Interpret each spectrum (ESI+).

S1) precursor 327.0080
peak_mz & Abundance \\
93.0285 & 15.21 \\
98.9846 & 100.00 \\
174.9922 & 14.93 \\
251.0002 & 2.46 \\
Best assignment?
Tentative composition C9H19Cl3O4P+. It comes off at 9.2 min.

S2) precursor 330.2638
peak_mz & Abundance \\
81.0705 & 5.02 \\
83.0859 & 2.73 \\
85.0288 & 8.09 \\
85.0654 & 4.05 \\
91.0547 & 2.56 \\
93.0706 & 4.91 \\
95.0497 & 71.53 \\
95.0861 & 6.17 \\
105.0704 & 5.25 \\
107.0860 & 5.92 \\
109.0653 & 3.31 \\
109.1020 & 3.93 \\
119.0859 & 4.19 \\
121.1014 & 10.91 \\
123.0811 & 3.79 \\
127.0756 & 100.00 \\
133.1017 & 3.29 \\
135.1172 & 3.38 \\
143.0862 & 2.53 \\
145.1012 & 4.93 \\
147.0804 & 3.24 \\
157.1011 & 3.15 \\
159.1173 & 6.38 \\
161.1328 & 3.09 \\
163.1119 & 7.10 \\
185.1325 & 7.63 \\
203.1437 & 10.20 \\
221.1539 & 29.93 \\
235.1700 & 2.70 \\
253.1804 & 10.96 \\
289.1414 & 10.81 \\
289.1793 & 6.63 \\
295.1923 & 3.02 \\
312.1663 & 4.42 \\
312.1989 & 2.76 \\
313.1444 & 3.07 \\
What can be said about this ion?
Likely formula C18H32O4 ([M+NH4]+, ion C18H36NO4+). It comes off at 8.8 min.
Annotated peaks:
- 253.1804 = C15H25O3+
- 163.1119 = C11H15O+
- 159.1173 = C12H15+
- 145.1012 = C11H13+
- 127.0756 = C7H11O2+
- 121.1014 = C9H13+
- 119.0859 = C9H11+
- 107.0860 = C8H11+
- 105.0704 = C8H9+
- 95.0861 = C7H11+
- 95.0497 = C6H7O+
- 93.0706 = C7H9+
- 85.0654 = C5H9O+
- 85.0288 = C4H5O2+
- 81.0705 = C6H9+

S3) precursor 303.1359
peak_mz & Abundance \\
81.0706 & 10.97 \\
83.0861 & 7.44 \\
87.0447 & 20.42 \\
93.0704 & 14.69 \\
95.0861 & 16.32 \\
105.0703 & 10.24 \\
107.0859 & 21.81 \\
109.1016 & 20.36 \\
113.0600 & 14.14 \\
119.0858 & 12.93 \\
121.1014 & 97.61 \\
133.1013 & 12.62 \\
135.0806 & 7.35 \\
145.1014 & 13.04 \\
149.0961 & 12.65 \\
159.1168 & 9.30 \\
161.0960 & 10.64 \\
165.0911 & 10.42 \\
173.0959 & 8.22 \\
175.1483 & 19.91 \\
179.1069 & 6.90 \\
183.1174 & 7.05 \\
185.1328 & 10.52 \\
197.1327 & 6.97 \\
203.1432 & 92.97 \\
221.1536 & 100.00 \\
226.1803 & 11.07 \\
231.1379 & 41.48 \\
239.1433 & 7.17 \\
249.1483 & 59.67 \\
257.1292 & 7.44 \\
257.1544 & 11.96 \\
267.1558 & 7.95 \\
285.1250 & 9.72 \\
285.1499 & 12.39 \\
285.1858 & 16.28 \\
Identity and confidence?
By mass alone: 149.0961 C10H13O+, 145.1014 C11H13+, 135.0806 C9H11O+, 133.1013 C10H13+, 121.1014 C9H13+, 119.0858 C9H11+, 113.0600 C6H9O2+, 109.1016 C8H13+, 107.0859 C8H11+, 105.0703 C8H9+, 95.0861 C7H11+, 93.0704 C7H9+, 87.0447 C4H7O2+, 83.0861 C6H11+, 81.0706 C6H9+. Candidate ion formulas, none certain: C15H24ClO4+, score 0.34. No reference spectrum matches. It comes off at 8.9 min.

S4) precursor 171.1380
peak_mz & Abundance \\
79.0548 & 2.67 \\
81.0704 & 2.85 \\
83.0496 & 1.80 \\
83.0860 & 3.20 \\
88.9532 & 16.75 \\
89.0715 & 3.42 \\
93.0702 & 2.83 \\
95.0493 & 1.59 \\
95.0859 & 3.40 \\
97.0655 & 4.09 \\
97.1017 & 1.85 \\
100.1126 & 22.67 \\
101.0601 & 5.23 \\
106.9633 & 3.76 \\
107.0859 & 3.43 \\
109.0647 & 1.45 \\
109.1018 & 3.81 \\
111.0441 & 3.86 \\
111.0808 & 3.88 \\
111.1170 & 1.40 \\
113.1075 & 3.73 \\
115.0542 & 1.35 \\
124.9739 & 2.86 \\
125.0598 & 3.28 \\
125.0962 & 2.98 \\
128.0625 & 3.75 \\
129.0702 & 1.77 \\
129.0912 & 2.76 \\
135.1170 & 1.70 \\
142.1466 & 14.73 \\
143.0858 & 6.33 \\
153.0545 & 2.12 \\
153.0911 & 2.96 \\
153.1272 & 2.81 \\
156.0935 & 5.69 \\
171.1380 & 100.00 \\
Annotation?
Likely formula C10H18O2 ([M+H]+, ion C10H19O2+). It comes off at 8.8 min.

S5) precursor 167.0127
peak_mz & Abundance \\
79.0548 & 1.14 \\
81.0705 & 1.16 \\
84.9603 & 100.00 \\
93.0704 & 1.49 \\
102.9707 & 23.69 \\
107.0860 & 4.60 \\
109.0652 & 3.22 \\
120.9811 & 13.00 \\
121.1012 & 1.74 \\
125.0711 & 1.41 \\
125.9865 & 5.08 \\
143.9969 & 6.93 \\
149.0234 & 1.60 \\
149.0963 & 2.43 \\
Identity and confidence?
Likely inorganic or metal-containing ion. It comes off at 9.0 min.

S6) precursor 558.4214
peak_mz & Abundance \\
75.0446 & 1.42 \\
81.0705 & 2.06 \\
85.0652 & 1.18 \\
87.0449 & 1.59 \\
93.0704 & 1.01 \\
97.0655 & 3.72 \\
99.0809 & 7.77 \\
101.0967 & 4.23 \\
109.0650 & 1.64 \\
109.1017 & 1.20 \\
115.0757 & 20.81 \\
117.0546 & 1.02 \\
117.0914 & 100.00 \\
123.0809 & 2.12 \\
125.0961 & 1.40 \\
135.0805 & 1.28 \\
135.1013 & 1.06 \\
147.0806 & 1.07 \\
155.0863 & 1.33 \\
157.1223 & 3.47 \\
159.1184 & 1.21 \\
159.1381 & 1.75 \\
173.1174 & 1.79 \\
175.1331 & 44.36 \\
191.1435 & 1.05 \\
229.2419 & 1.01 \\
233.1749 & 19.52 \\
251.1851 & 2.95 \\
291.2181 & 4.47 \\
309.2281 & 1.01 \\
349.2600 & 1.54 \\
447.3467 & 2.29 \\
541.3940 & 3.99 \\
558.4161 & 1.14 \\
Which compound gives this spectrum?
Tentatively PPG (9), CC(O)COC(C)COC(C)COC(C)COC(C)COC(C)COC(C)COC(C)COC(C)CO (C27H56O10, [M+NH4]+). It comes off at 8.6 min.
Annotated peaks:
- 291.2181 = C15H31O5+
- 233.1749 = C12H25O4+
- 175.1331 = C9H19O3+
- 117.0914 = C6H13O2+
- 115.0757 = C6H11O2+
- 101.0967 = C6H13O+
- 99.0809 = C6H11O+
Structure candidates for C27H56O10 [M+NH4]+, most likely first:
- 67% PPG (9), CC(O)COC(C)COC(C)COC(C)COC(C)COC(C)COC(C)COC(C)COC(C)CO
- 33% none of these

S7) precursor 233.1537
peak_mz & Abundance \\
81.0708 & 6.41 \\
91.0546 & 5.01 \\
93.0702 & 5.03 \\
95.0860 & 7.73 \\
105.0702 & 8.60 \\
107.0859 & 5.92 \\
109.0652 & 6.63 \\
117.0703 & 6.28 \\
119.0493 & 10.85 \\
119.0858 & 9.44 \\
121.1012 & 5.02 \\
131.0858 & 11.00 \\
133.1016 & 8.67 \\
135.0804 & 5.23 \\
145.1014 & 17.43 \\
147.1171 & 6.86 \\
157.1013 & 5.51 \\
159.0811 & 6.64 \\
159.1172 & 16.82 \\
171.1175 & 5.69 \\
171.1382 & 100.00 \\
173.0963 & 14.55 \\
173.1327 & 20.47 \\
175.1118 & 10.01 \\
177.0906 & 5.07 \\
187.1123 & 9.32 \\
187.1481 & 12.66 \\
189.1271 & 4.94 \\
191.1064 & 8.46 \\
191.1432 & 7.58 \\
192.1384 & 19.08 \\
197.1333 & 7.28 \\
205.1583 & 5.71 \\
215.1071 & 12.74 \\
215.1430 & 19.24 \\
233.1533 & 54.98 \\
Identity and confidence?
The ion is C15H21O2+. It comes off at 8.5 min.
Annotated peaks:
- 233.1533 = C15H21O2+ precursor
- 215.1430 = C15H19O+
- 197.1333 = C15H17+
- 191.1432 = C13H19O+
- 191.1064 = C12H15O2+
- 189.1271 = C13H17O+
- 187.1481 = C14H19+
- 187.1123 = C13H15O+
- 177.0906 = C11H13O2+
- 175.1118 = C12H15O+
- 173.1327 = C13H17+
- 173.0963 = C12H13O+
- 171.1175 = C13H15+
- 159.1172 = C12H15+
- 159.0811 = C11H11O+
- 157.1013 = C12H13+
- 147.1171 = C11H15+
- 145.1014 = C11H13+
- 135.0804 = C9H11O+
- 133.1016 = C10H13+
- 131.0858 = C10H11+
- 121.1012 = C9H13+
- 119.0858 = C9H11+
- 119.0493 = C8H7O+
- 117.0703 = C9H9+
- 109.0652 = C7H9O+
- 107.0859 = C8H11+
- 105.0702 = C8H9+
- 95.0860 = C7H11+
- 93.0702 = C7H9+
- 91.0546 = C7H7+
- 81.0708 = C6H9+

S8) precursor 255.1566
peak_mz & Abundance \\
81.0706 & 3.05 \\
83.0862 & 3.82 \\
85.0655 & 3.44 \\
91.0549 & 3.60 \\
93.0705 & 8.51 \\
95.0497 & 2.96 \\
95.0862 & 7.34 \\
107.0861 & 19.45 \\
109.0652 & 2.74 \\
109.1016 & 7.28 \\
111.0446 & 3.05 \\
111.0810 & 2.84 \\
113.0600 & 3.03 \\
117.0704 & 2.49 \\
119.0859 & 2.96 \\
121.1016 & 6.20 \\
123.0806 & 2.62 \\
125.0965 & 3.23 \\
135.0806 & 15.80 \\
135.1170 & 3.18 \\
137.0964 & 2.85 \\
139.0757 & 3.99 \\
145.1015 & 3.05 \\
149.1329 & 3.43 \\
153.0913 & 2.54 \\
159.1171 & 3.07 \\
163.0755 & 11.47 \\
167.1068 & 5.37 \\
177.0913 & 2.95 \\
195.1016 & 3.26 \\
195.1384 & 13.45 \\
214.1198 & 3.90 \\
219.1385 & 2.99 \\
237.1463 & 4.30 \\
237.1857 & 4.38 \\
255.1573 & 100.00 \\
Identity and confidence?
Likely formula C12H24O4 ([M+Na]+, ion C12H24NaO4+). It comes off at 8.5 min.
Annotated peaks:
- 255.1573 = C12H24NaO4+ precursor
- 237.1463 = C12H22NaO3+
- 195.1384 = C12H19O2+
- 167.1068 = C10H15O2+
- 159.1171 = C12H15+
- 153.0913 = C9H13O2+
- 149.1329 = C11H17+
- 145.1015 = C11H13+
- 139.0757 = C8H11O2+
- 137.0964 = C9H13O+
- 135.1170 = C10H15+
- 135.0806 = C9H11O+
- 125.0965 = C8H13O+
- 123.0806 = C8H11O+
- 121.1016 = C9H13+
- 119.0859 = C9H11+
- 117.0704 = C9H9+
- 113.0600 = C6H9O2+
- 111.0810 = C7H11O+
- 111.0446 = C6H7O2+
- 109.1016 = C8H13+
- 109.0652 = C7H9O+
- 107.0861 = C8H11+
- 95.0862 = C7H11+
- 95.0497 = C6H7O+
- 93.0705 = C7H9+
- 91.0549 = C7H7+
- 85.0655 = C5H9O+
- 83.0862 = C6H11+
- 81.0706 = C6H9+

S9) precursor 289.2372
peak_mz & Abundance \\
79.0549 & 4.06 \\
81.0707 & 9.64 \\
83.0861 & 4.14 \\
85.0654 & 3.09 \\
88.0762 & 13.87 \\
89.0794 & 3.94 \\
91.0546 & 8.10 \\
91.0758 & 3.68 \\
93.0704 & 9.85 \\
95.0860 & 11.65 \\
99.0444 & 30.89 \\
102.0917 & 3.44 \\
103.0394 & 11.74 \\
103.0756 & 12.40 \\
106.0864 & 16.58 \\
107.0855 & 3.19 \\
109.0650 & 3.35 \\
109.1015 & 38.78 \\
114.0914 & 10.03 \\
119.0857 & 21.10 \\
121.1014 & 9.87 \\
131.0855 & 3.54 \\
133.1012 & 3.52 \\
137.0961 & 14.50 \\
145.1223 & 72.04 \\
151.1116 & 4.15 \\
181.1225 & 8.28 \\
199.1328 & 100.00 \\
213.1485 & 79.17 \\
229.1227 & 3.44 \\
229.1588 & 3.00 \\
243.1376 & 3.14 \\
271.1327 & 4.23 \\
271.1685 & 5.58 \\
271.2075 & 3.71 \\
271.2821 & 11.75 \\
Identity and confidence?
Tentative composition C16H33O4+. It comes off at 9.2 min.

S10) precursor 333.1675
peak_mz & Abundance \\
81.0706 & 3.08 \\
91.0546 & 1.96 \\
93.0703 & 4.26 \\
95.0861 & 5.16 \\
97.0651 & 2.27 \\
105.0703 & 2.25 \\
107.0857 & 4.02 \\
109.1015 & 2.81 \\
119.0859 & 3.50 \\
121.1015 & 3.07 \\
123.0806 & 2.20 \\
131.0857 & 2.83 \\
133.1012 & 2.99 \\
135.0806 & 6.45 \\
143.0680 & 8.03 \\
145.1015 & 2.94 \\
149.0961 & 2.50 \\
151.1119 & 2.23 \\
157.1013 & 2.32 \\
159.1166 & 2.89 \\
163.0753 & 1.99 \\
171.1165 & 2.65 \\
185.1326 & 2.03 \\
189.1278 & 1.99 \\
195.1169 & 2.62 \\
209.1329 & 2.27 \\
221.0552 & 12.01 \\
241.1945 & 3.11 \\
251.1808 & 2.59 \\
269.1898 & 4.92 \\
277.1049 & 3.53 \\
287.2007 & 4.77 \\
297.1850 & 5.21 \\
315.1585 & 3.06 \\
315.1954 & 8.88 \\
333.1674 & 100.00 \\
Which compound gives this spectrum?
Likely formula C17H26O5 ([M+Na]+, ion C17H26NaO5+). This ion alone may not settle the call. It comes off at 9.0 min.
Annotated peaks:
- 333.1674 = C17H26NaO5+ precursor
- 315.1585 = C17H24NaO4+
- 277.1049 = C13H18NaO5+
- 209.1329 = C16H17+
- 195.1169 = C15H15+
- 189.1278 = C13H17O+
- 185.1326 = C14H17+
- 171.1165 = C13H15+
- 163.0753 = C10H11O2+
- 159.1166 = C12H15+
- 157.1013 = C12H13+
- 151.1119 = C10H15O+
- 149.0961 = C10H13O+
- 145.1015 = C11H13+
- 143.0680 = C5H12NaO3+
- 135.0806 = C9H11O+
- 133.1012 = C10H13+
- 131.0857 = C10H11+
- 123.0806 = C8H11O+
- 121.1015 = C9H13+
- 119.0859 = C9H11+
- 109.1015 = C8H13+
- 107.0857 = C8H11+
- 105.0703 = C8H9+
- 97.0651 = C6H9O+
- 95.0861 = C7H11+
- 93.0703 = C7H9+
- 91.0546 = C7H7+
- 81.0706 = C6H9+

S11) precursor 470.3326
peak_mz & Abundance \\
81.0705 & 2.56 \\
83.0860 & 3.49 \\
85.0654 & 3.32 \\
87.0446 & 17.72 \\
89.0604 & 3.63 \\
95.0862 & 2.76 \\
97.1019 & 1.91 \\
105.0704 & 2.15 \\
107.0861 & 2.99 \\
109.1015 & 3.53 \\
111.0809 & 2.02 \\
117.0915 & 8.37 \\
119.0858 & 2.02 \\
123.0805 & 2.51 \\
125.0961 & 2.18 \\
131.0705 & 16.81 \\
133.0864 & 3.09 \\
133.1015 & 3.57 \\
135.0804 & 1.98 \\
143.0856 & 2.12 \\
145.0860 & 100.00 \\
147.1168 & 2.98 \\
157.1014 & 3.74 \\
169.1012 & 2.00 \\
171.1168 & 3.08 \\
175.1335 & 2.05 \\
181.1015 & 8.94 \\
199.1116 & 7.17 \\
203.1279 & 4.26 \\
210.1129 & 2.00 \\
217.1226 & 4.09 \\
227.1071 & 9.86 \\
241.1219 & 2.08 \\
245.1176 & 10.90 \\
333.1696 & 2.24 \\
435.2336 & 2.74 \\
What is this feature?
Tentative composition C22H48NO9+. It comes off at 8.5 min.
Annotated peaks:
- 245.1176 = C15H17O3+
- 227.1071 = C15H15O2+
- 217.1226 = C14H17O2+
- 203.1279 = C10H19O4+
- 199.1116 = C14H15O+
- 181.1015 = C14H13+
- 145.0860 = C7H13O3+
- 131.0705 = C6H11O3+
- 117.0915 = C6H13O2+
- 87.0446 = C4H7O2+

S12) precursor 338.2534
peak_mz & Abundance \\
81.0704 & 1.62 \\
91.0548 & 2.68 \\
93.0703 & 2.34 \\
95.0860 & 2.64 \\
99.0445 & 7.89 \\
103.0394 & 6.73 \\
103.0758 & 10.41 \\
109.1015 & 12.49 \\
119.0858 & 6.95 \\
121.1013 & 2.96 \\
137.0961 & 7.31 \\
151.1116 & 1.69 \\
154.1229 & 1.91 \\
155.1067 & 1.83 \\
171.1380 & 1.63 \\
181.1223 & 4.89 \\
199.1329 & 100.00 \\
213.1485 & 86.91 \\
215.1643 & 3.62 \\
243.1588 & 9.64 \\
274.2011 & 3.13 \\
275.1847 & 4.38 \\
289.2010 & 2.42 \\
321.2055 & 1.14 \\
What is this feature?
Likely formula C16H32O6 ([M+NH4]+, ion C16H36NO6+). Some main peaks are unassigned, so the spectrum may be mixed. It comes off at 9.2 min.

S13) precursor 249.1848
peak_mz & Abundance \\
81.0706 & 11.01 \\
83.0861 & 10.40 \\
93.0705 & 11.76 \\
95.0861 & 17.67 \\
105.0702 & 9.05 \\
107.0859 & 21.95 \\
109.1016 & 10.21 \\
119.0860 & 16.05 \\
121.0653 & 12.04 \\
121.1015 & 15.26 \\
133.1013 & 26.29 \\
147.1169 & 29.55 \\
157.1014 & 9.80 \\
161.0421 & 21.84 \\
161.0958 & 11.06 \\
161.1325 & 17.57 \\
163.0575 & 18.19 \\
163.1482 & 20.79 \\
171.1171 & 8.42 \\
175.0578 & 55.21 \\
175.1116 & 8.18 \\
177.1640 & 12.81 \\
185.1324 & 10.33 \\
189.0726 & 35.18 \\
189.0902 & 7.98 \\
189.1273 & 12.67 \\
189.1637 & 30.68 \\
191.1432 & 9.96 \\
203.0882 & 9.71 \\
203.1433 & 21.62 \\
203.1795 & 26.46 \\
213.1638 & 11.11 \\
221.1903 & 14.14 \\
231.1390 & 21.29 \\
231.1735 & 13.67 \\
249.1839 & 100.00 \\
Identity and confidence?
Precursor loses CO to 221.1903, CH2O2 to 203.1795, C2H6O to 203.1433, C2H4O2 to 189.1637. By mass alone: 163.1482 C12H19+, 161.1325 C12H17+, 147.1169 C11H15+, 133.1013 C10H13+, 121.1015 C9H13+, 121.0653 C8H9O+, 119.0860 C9H11+, 109.1016 C8H13+, 107.0859 C8H11+, 105.0702 C8H9+, 95.0861 C7H11+, 93.0705 C7H9+, 83.0861 C6H11+, 81.0706 C6H9+. No formula scored well. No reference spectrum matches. It comes off at 8.9 min.

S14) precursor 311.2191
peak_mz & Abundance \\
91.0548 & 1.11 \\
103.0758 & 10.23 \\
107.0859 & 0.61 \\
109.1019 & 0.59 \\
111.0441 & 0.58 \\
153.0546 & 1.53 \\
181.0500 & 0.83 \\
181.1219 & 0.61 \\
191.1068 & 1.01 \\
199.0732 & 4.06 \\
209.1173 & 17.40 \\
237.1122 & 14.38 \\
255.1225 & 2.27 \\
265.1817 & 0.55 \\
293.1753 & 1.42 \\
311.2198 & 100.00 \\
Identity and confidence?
Tentative composition C16H32NaO4+. This ion alone may not settle the call. It comes off at 9.2 min.

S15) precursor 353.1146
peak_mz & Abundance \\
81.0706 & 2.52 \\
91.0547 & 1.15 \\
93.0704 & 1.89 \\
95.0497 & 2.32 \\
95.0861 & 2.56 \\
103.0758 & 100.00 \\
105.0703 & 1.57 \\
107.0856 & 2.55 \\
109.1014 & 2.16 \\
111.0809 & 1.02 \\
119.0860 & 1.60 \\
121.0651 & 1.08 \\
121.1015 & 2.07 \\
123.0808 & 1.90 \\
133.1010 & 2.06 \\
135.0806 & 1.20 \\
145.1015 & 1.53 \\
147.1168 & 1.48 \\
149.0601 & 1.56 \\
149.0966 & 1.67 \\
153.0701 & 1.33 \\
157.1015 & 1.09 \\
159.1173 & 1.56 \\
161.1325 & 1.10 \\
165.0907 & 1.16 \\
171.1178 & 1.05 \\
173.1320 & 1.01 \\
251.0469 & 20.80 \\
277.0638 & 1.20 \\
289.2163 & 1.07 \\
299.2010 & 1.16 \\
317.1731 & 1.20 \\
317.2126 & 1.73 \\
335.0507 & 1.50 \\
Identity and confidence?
Likely formula C17H21O6P ([M+H]+, ion C17H22O6P+). Likely class: Organic phosphoric acids and derivatives. It comes off at 8.9 min.
Annotated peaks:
- 251.0469 = C12H12O4P+
- 103.0758 = C5H11O2+
Structure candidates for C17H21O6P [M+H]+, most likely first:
- 18% COCCOCCOP(=O)(Oc1ccccc1)Oc1ccccc1 (in silico)
- 82% none of these

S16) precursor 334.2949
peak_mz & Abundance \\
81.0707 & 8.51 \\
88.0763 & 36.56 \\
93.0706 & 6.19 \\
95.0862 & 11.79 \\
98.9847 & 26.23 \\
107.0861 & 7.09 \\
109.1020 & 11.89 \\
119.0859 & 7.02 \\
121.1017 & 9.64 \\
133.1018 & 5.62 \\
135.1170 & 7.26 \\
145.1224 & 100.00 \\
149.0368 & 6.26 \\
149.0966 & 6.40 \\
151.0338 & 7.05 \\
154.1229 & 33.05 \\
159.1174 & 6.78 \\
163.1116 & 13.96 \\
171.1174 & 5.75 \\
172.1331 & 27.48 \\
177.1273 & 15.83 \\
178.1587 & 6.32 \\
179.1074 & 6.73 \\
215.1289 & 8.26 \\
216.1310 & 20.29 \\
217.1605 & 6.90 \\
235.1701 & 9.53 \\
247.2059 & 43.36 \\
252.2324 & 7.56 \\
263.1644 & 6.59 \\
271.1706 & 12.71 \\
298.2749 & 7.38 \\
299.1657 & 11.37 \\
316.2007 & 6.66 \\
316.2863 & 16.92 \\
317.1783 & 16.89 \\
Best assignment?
Tentative composition C18H40NO4+. It comes off at 9.2 min.
Annotated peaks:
- 316.2863 = C18H38NO3+
- 298.2749 = C18H36NO2+
- 252.2324 = C16H30NO+
- 178.1587 = C12H20N+
- 177.1273 = C12H17O+
- 172.1331 = C9H18NO2+
- 163.1116 = C11H15O+
- 159.1174 = C12H15+
- 154.1229 = C9H16NO+
- 149.0966 = C10H13O+
- 145.1224 = C8H17O2+
- 135.1170 = C10H15+
- 133.1018 = C10H13+
- 121.1017 = C9H13+
- 119.0859 = C9H11+
- 109.1020 = C8H13+
- 107.0861 = C8H11+
- 95.0862 = C7H11+
- 93.0706 = C7H9+
- 81.0707 = C6H9+

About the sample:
Source given for the study: environmental samples
Mass spectrometer: Q Exactive
Preparation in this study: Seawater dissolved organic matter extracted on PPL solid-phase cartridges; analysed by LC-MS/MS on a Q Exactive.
Extract: PPL solid phase extraction
Material: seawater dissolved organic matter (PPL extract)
Setting: coastal survey (SMART)
Title: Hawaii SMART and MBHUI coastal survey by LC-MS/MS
